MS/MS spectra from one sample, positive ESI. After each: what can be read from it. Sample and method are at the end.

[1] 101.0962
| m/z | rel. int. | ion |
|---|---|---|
| 53.0393 | 49 | C4H5+ (C2H8O lost) |
| 55.0550 | 999 | C4H7+ (C2H6O lost) |
| 56.9653 | 86 |  |
| 57.0704 | 102 | C4H9+ (C2H4O lost) |
| 58.0659 | 76 |  |
| 59.0498 | 594 | C3H7O+ (C3H6 lost) |
| 59.0609 | 91 |  |
| 60.0450 | 93 |  |
| 72.9189 | 57 |  |
| 74.0605 | 250 |  |
| 74.0969 | 384 |  |
| 83.0496 | 665 |  |
| 89.0020 | 70 |  |
| 93.0573 | 55 |  |
Assignment: Likely formula C6H12O ([M+H]+, ion C6H13O+). RT = 7.4 min.
Possible structures for C6H12O [M+H]+ (probability): Methyl isobutyl ketone, CC(=O)CC(C)C (0.46); not listed (0.54)

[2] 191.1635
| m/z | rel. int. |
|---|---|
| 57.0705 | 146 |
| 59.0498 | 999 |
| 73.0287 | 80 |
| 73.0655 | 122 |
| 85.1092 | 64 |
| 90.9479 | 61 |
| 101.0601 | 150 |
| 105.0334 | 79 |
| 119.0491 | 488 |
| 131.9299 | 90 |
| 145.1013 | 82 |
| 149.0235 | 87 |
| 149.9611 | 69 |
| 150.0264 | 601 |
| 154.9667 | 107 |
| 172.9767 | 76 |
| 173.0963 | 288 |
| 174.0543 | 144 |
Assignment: Likely formula C10H22O3 ([M+H]+, ion C10H23O3+). Some main peaks are unassigned, so the spectrum may be mixed. RT = 7.4 min

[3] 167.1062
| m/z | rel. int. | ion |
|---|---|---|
| 67.0547 | 73 | C5H7+ |
| 81.0704 | 443 | C6H9+ (C4H6O2 lost) |
| 91.0545 | 72 | C7H7+ (C3H8O2 lost) |
| 93.0702 | 544 | C7H9+ (C3H6O2 lost) |
| 95.0859 | 252 | C7H11+ (C3H4O2 lost) |
| 96.9613 | 270 |  |
| 105.0701 | 141 | C8H9+ (C2H6O2 lost) |
| 107.0857 | 999 | C8H11+ (C2H4O2 lost) |
| 109.0649 | 530 | C7H9O+ (C3H6O lost) |
| 109.1013 | 488 | C8H13+ (C2H2O2 lost) |
| 111.0443 | 175 | C6H7O2+ (C4H8 lost) |
| 111.0806 | 166 | C7H11O+ (C3H4O lost) |
| 114.9716 | 75 |  |
| 123.0803 | 264 | C8H11O+ (C2H4O lost) |
| 123.1169 | 569 | C9H15+ (CO2 lost) |
| 128.9507 | 929 |  |
| 133.1009 | 429 |  |
| 151.1116 | 267 |  |
Assignment: Likely formula C10H14O2 ([M+H]+, ion C10H15O2+). RT = 7.4 min.
Possible structures for C10H14O2 [M+H]+ (probability): Nepetalactone, CC1=COC(=O)C2C(C)CCC12 (0.07); Wine lactone, CC1=CC2OC(=O)C(C)C2CC1 (0.04); not listed (0.89)

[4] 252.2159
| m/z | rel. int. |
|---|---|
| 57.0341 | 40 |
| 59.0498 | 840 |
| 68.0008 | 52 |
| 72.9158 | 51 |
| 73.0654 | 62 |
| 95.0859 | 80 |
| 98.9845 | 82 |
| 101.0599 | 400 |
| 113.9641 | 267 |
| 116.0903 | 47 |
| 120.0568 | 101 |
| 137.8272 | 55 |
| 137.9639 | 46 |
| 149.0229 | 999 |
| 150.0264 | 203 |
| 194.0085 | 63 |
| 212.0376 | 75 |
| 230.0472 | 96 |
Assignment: No confident formula. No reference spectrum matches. RT = 7.4 min

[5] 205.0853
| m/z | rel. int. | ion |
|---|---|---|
| 57.0706 | 116 | C4H9+ |
| 83.0496 | 124 | C5H7O+ |
| 87.0444 | 244 | C4H7O2+ |
| 96.9615 | 36 |  |
| 101.0599 | 231 | C5H9O2+ |
| 111.0441 | 254 | C6H7O2+ (C6H6O lost) |
| 113.9641 | 66 |  |
| 120.9795 | 29 |  |
| 123.0807 | 32 |  |
| 128.9509 | 72 |  |
| 129.0547 | 68 | C6H9O3+ (C6H4 lost) |
| 135.9453 | 29 |  |
| 141.0913 | 30 |  |
| 141.9586 | 31 |  |
| 149.0231 | 999 | C8H5O3+ (C4H8 lost) |
| 150.0267 | 65 |  |
| 163.9399 | 190 |  |
| 187.0963 | 157 |  |
Assignment: [M+H-H2O]+ of C12H14O4; best candidate, uncertain: Monobutyl phthalate, CCCCOC(=O)c1ccccc1C(=O)O. RT = 7.4 min.
Possible structures for C12H14O4 [M+H-H2O]+ (probability): Monobutyl phthalate, CCCCOC(=O)c1ccccc1C(=O)O (0.60); not listed (0.40)

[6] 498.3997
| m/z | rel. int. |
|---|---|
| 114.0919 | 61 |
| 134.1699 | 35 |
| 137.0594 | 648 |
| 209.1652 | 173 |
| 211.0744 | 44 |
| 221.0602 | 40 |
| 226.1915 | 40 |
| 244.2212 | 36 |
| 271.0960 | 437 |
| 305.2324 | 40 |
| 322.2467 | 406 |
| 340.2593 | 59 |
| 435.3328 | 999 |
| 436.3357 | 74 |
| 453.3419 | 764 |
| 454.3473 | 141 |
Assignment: Losses from the precursor: C2H7N to 453.3419. Low-mass fragments fit 114.0919 C6H12NO+. No confident formula. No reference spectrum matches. RT = 7.4 min

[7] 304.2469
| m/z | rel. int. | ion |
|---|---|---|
| 55.0548 | 20 |  |
| 69.0704 | 797 | C5H9+ |
| 70.0737 | 20 |  |
| 75.0269 | 17 |  |
| 77.0799 | 12 |  |
| 83.0860 | 33 |  |
| 92.9271 | 16 |  |
| 111.1168 | 999 | C8H15+ |
| 112.1202 | 35 |  |
| 113.0595 | 18 |  |
| 155.8246 | 15 |  |
| 175.9146 | 17 |  |
| 197.0442 | 60 |  |
| 199.1696 | 27 |  |
| 235.8694 | 27 |  |
| 253.8804 | 39 |  |
| 286.2194 | 90 |  |
| 291.6843 | 19 |  |
Assignment: Likely 2,2,4-Trimethyl-1,3-pentadienol diisobutyrate, CC(C)C(=O)OCC(C)(C)C(OC(=O)C(C)C)C(C)C (C16H30O4, [M+NH4]+). Class: Carboxylic acids and derivatives. RT = 7.4 min.
Possible structures for C16H30O4 [M+NH4]+ (probability): 2,2,4-Trimethyl-1,3-pentadienol diisobutyrate, CC(C)C(=O)OCC(C)(C)C(OC(=O)C(C)C)C(C)C (0.87); not listed (0.13)

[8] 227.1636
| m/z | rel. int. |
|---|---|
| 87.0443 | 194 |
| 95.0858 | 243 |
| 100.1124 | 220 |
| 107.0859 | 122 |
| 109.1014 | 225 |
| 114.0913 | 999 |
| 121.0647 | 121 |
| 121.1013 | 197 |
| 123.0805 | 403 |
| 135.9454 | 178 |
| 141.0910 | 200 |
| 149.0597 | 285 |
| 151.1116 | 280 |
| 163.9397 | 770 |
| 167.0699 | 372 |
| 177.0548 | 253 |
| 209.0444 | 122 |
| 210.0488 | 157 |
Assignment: Likely formula C13H22O3 ([M+H]+, ion C13H23O3+). Some main peaks are unassigned, so the spectrum may be mixed. RT = 7.5 min

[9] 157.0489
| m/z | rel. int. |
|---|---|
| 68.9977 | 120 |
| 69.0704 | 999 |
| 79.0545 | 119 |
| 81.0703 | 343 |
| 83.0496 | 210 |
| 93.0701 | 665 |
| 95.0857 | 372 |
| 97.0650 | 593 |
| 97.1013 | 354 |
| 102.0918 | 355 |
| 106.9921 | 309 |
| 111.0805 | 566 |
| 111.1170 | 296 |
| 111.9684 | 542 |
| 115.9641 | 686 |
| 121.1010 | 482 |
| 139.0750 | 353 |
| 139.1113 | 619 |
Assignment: The ion is C7H9O4+. This scan alone may not settle the call. Some main peaks are unassigned, so the spectrum may be mixed. RT = 7.5 min

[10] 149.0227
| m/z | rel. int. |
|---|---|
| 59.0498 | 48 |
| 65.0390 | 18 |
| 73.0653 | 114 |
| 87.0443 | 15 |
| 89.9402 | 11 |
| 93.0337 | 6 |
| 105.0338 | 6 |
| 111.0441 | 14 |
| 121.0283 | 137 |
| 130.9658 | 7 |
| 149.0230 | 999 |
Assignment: The ion is C8H5O3+. May be an in-source fragment. RT = 7.5 min

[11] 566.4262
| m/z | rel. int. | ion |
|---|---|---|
| 96.0811 | 166 | C6H10N+ |
| 114.0912 | 482 | C6H12NO+ |
| 151.0390 | 240 | C8H7O3+ |
| 167.0703 | 58 | C9H11O3+ |
| 181.0494 | 73 | C9H9O4+ |
| 209.1646 | 732 | C12H21N2O+ |
| 226.1909 | 278 | C12H24N3O+ |
| 227.1750 | 84 | C12H23N2O2+ |
| 228.1582 | 378 | C12H22NO3+ |
| 322.2475 | 999 | C18H32N3O2+ |
| 339.2747 | 190 | C18H35N4O2+ |
| 341.2429 | 82 | C18H33N2O4+ |
| 435.3318 | 791 | C24H43N4O3+ |
| 436.3357 | 60 |  |
| 453.3437 | 274 | C24H45N4O4+ |
| 548.4156 | 762 | C30H54N5O4+ (H2O lost) |
| 549.4172 | 181 |  |
| 566.4252 | 515 | C30H56N5O5+ precursor |
Assignment: [M+H]+ of C30H55N5O5; best candidate, uncertain: O=C1CCCCCNC(=O)CCCCCNC(=O)CCCCCNC(=O)CCCCCNC(=O)CCCCCN1. RT = 7.5 min.
Possible structures for C30H55N5O5 [M+H]+ (probability): O=C1CCCCCNC(=O)CCCCCNC(=O)CCCCCNC(=O)CCCCCNC(=O)CCCCCN1 (0.57); not listed (0.43)

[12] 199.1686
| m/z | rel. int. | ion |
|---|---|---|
| 55.0550 | 42 | C4H7+ |
| 69.0704 | 999 | C5H9+ |
| 74.0969 | 265 |  |
| 81.0703 | 38 |  |
| 83.0860 | 85 | C6H11+ |
| 95.0495 | 158 | C6H7O+ |
| 95.0859 | 67 | C7H11+ |
| 96.9611 | 171 |  |
| 100.0759 | 82 |  |
| 107.9507 | 44 |  |
| 111.1169 | 575 | C8H15+ (C4H8O2 lost) |
| 114.9713 | 170 |  |
| 128.9504 | 150 |  |
| 135.9452 | 111 |  |
| 140.0464 | 503 |  |
| 155.0702 | 104 |  |
| 158.9617 | 86 |  |
| 163.1485 | 38 |  |
Assignment: Likely formula C12H22O2 ([M+H]+, ion C12H23O2+). RT = 7.5 min

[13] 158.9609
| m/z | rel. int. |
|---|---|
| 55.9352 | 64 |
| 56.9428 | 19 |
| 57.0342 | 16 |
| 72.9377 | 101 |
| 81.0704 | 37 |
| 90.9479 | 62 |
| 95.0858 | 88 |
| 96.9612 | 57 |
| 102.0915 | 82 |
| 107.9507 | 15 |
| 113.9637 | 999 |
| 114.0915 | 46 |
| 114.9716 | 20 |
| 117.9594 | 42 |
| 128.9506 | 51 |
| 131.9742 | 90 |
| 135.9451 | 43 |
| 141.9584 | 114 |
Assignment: Reads as inorganic or metal-containing ion. RT = 7.6 min

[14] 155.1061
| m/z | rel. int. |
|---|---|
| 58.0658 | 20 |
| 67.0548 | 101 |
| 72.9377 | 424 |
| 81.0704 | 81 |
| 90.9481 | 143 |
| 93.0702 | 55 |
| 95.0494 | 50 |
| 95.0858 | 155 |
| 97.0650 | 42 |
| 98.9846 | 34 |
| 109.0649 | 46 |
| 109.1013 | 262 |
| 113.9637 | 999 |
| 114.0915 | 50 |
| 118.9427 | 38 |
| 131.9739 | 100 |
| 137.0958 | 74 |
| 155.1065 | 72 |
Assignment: Likely formula C9H14O2 ([M+H]+, ion C9H15O2+). Some main peaks are unassigned, so the spectrum may be mixed. RT = 7.6 min

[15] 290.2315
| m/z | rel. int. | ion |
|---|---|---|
| 107.0491 | 60 | C7H7O+ |
| 109.1012 | 380 | C8H13+ |
| 111.0439 | 63 | C6H7O2+ |
| 113.9349 | 57 |  |
| 119.0857 | 223 | C9H11+ |
| 120.0890 | 102 |  |
| 123.0440 | 520 | C7H7O2+ |
| 127.1114 | 102 | C8H15O+ |
| 135.1156 | 55 |  |
| 139.0386 | 999 |  |
| 147.0439 | 189 |  |
| 151.1114 | 81 | C10H15O+ |
| 165.0545 | 78 |  |
| 169.0859 | 61 |  |
| 207.0643 | 72 |  |
| 209.1535 | 236 | C13H21O2+ (C2H11NO2 lost) |
| 227.1646 | 96 | C13H23O3+ (C2H9NO lost) |
| 277.1349 | 54 |  |
Assignment: Ion formula probably C15H32NO4+. RT = 7.6 min

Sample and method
Listed for the study as a whole: Bacteria, Fungi
Instrument: Q Exactive Plus
This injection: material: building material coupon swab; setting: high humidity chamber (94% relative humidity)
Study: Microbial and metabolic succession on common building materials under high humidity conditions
